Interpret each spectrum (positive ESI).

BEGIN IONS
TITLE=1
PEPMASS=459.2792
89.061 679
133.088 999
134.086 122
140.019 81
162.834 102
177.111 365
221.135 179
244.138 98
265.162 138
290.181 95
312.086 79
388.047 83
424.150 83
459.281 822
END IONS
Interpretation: Ion formula C20H43O11+; adduct and structure open. Elutes at 2.6 min.

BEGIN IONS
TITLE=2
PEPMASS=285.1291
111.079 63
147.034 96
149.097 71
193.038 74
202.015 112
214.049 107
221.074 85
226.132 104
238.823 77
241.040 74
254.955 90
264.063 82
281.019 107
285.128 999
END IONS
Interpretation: Tentative composition C12H22NaO6+. Another ion of the same compound would help confirm this. Elutes at 2.5 min.

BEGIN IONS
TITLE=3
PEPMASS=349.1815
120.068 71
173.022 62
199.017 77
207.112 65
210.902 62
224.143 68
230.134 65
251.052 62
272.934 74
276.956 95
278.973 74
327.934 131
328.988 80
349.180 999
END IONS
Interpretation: Tentative composition C14H30NaO8+. Another ion of the same compound would help confirm this. Elutes at 2.1 min.

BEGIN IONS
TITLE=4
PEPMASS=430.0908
99.055 173 C4H7N2O+
108.045 63 C6H6NO+
140.068 47
141.066 56 C6H9N2O2+
156.010 217 C6H6NO2S+
157.013 43
188.078 42
229.077 72 C16H9N2+
254.056 999 C13H8N3O3+
255.057 65
256.052 53 C13H10N3OS+
257.071 122
308.098 47
430.086 42 precursor
END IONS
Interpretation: Tentatively Cc1cc(N(C2OC(C(=O)O)C(O)C(O)C2O)S(=O)(=O)c2ccc(N)cc2)no1 (C16H19N3O9S, [M+H]+). This scan alone may not settle the call. Confidence 0.67. Elutes at 2.1 min.
Possible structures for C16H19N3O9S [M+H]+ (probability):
  Cc1cc(N(C2OC(C(=O)O)C(O)C(O)C2O)S(=O)(=O)c2ccc(N)cc2)no1 (67%)
  Cc1cc(N(C(=O)C2OC(O)C(O)C(O)C2O)S(=O)(=O)c2ccc(N)cc2)no1 (3%)
  other (30%)

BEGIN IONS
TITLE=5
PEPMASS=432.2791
89.061 372
133.083 118
146.057 99
158.075 111
177.075 105 C7H13O5+
221.142 108
227.105 127 C15H15O2+
286.146 102
302.062 178
397.968 146
415.254 999 C18H39O10+ (NH3 lost)
416.259 143
422.849 105
432.275 251 precursor
END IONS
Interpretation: Likely Nonaethylene glycol, OCCOCCOCCOCCOCCOCCOCCOCCOCCO (C18H38O10, [M+NH4]+). This scan alone may not settle the call. Confidence 0.72. Elutes at 2.4 min.
Possible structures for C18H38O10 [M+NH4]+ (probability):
  Nonaethylene glycol, OCCOCCOCCOCCOCCOCCOCCOCCOCCO (72%)
  other (28%)

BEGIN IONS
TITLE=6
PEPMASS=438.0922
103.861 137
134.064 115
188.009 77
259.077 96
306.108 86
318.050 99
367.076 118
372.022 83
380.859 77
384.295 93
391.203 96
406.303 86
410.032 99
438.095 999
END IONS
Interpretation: Ion formula C16H21N3NaO8S+; adduct and structure open. Another ion of the same compound would help confirm this. Elutes at 2.0 min.

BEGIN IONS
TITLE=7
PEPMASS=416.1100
85.030 69
134.059 117 C8H8NO+
135.067 189
156.009 84
252.085 119 C12H14NO5+
254.057 999 C10H12N3O3S+
255.064 140
270.098 57
278.057 198
296.069 226 C12H14N3O4S+
318.060 176 C15H12NO7+ (CH10N2OS lost)
320.067 103
336.078 73
416.115 67 precursor
END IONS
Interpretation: Tentatively Cc1cc(NS(=O)(=O)c2ccc(NC3OC(CO)C(O)C(O)C3O)cc2)no1 (C16H21N3O8S, [M+H]+). Confidence 0.68. Elutes at 2.0 min.
Possible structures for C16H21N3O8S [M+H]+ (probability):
  Cc1cc(NS(=O)(=O)c2ccc(NC3OC(CO)C(O)C(O)C3O)cc2)no1 (68%)
  other (32%)

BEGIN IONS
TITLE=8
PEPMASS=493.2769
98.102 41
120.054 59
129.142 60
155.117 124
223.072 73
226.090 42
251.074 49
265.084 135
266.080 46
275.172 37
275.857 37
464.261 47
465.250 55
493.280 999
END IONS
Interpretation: Tentative composition C28H37N4O4+. This scan alone may not settle the call. Elutes at 2.4 min.

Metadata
Sample origin: Homo sapiens
MS platform: impact
Preparation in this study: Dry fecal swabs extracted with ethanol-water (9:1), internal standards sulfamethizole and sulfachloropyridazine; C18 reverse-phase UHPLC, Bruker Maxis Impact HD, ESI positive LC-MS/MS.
Extract: ethanol-water (9:1)
Method: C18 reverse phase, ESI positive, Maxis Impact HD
Time: day 6
Clinical group: healthy
Material: feces
Study: Malawi Legume Study
